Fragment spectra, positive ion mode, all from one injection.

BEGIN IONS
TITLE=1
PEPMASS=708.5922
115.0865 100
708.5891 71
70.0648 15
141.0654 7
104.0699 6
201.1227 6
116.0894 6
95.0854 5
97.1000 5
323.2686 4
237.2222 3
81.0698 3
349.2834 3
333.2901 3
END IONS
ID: By mass alone: 141.0654 C6H9N2O2+, 115.0865 C5H11N2O+, 104.0699 C4H10NO2+, 95.0854 C7H11+, 70.0648 C4H8N+. Commonly read as 70.0648 (proline immonium), though other structures fit. Eluted at 22.4 min.

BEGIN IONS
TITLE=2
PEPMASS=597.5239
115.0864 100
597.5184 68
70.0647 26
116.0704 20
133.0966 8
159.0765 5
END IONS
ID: Tentatively 5-amino-2-(9-undecanoyloxynonadecanoylamino)pentanoic acid, CCCCCCCCCCC(=O)OC(CCCCCCCCCC)CCCCCCCC(=O)NC(CCCN)C(=O)O or a related isomer (C35H68N2O5, [M+H]+). Class: Carboxylic acids and derivatives. Eluted at 22.5 min.
Peaks:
- m/z 597.5184 precursor
- m/z 159.0765 C6H11N2O3+
- m/z 133.0966 C5H13N2O2+
- m/z 116.0704 C5H10NO2+
- m/z 115.0864 C5H11N2O+
- m/z 70.0647 C4H8N+

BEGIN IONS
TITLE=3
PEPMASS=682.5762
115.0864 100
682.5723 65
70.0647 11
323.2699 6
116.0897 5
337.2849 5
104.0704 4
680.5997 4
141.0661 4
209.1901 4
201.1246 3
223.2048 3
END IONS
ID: Ranked ion formulas (unconfirmed): C39H76N3O6+ 0.10. By mass alone: 115.0864 C5H11N2O+, 70.0647 C4H8N+. Eluted at 22.4 min.

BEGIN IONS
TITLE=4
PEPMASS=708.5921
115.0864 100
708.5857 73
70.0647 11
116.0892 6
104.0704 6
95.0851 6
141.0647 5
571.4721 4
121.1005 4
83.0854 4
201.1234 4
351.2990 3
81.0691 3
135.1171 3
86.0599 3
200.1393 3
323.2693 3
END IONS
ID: By mass alone: 115.0864 C5H11N2O+, 104.0704 C4H10NO2+, 95.0851 C7H11+, 70.0647 C4H8N+. Eluted at 22.4 min.

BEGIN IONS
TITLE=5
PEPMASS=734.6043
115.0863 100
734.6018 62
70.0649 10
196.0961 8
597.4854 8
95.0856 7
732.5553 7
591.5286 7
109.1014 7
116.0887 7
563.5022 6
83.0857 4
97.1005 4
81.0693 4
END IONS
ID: By mass alone: 115.0863 C5H11N2O+, 109.1014 C8H13+, 95.0856 C7H11+, 70.0649 C4H8N+. Eluted at 22.6 min.

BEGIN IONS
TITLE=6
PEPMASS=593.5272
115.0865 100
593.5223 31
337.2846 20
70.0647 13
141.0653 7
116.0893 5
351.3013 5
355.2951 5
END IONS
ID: Tentative composition C36H69N2O4+. Eluted at 22.5 min.
Peaks:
- m/z 593.5223 precursor
- m/z 355.2951 C20H39N2O3+
- m/z 351.3013 C21H39N2O2+
- m/z 337.2846 C20H37N2O2+
- m/z 141.0653 C6H9N2O2+
- m/z 115.0865 C5H11N2O+
- m/z 70.0647 C4H8N+
Possible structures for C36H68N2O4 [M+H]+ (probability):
- CCCCCCCCCCCCCCCC(=O)OC(CCCCCCCCCCCC)CC(=O)NC1CCCNC1=O (in silico), p=0.12
- something else, p=0.88

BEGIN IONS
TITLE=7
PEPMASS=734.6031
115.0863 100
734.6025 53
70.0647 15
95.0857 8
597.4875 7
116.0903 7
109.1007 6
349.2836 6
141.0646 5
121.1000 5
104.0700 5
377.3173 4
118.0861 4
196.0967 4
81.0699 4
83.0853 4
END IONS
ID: By mass alone: 115.0863 C5H11N2O+, 109.1007 C8H13+, 95.0857 C7H11+, 70.0647 C4H8N+. Eluted at 22.6 min.

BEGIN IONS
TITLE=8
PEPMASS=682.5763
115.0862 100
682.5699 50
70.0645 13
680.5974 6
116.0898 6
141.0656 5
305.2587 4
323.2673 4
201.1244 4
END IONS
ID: By mass alone: 115.0862 C5H11N2O+, 70.0645 C4H8N+. Eluted at 22.6 min.

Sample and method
Organism: Vibrio coralliilyticus
Instrument: impact II
Run details: extract: dried (lyophilized) material; material: bacterial culture from coral isolate
MassIVE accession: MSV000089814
